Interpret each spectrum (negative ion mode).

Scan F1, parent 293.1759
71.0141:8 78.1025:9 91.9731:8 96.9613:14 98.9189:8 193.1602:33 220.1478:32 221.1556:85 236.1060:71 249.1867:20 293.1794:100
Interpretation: Neutral losses: CO2 to 249.1867. Formula candidates: C17H25O4- (75% of fragment height). Top candidate: [M-H]- of C17H26O4. If C17H25O4-: main product ions: 249.1867 C16H25O2-, 221.1556 C14H21O2-, 193.1602 C13H21O-. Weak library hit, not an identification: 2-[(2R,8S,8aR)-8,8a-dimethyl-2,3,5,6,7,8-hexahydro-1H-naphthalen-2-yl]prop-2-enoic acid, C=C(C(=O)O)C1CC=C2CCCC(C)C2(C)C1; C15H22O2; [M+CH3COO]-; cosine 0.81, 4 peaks. It comes off at 5.8 min. Collision energy 27.5.

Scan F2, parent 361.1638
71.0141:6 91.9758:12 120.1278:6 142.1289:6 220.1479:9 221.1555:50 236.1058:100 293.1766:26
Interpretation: Best ion formula, uncertain: C18H26NaO6-. Another ion of the same compound would help confirm this. It comes off at 5.8 min. Collision energy 27.5.

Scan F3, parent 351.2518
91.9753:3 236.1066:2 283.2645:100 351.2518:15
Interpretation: Best ion formula, uncertain: C19H36NaO4-. Another ion of the same compound would help confirm this. It comes off at 5.8 min. Collision energy 27.5.

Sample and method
Sample origin: Mus musculus
Instrument: Thermo Q Exactive Orbitrap
Study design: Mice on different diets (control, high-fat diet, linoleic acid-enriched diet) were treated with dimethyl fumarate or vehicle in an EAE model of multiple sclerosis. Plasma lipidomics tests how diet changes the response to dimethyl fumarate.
Treatment: vehicle
Medium: control diet
Material: blood plasma
Run details: diet: ctrl; chromatography: Reversed phase; Thermo Acclaim C30 (150 x 2.1mm,3um)
Data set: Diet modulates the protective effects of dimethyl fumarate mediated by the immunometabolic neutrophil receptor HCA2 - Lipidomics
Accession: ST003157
